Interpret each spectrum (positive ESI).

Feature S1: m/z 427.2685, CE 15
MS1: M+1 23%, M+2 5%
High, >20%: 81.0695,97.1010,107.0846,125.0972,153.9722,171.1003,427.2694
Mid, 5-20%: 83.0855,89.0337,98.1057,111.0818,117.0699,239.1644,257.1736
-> Unknown. Retention time: 8.1 min.

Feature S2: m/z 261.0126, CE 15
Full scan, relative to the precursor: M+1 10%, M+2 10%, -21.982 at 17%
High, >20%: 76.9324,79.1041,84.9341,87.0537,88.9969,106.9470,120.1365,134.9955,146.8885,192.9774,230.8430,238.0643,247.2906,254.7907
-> Unassigned. Retention time: 7.6 min.

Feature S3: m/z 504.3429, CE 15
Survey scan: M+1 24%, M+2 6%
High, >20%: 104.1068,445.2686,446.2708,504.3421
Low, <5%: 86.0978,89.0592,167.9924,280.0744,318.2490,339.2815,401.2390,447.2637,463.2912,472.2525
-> A weak lead: LPC O-16:0, C24H52NO6P, [M+Na]+. This scan alone may not settle the call. Estimated probability 0.55. Retention time: 9.1 min.
Peak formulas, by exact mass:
- 504.3421 = precursor
- 445.2686 = C21H43NaO6P+ (C3H9N lost)
- 104.1068 = C5H14NO+

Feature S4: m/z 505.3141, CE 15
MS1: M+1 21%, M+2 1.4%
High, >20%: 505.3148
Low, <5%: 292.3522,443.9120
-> Likely multiply charged ion. Another ion of the same compound would help confirm this. Estimated probability 0.90. Retention time: 8.2 min.

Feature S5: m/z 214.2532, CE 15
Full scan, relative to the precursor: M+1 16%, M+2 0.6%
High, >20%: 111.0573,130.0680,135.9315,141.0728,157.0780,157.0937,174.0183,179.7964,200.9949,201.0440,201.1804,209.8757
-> Tentative composition C14H32N+. This scan alone may not settle the call. Much of the strong signal is not assigned to this ion. Retention time: 7.5 min.

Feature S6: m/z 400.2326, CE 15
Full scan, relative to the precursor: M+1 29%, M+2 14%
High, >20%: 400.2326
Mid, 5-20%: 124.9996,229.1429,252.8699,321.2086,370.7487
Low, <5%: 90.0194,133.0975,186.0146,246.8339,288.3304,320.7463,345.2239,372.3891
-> Unassigned. Retention time: 7.3 min.

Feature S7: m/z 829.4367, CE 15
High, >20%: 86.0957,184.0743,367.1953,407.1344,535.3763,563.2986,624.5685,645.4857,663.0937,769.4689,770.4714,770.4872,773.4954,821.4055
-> Unassigned. The spectrum may be mixed. Retention time: 6.9 min.

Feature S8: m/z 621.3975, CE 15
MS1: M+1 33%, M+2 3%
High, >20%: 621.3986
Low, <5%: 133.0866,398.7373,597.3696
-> Likely multiply charged ion. Another ion of the same compound would help confirm this. Estimated probability 0.90. Retention time: 9.0 min.

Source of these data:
Acquired on: Waters SYNAPT G2-S
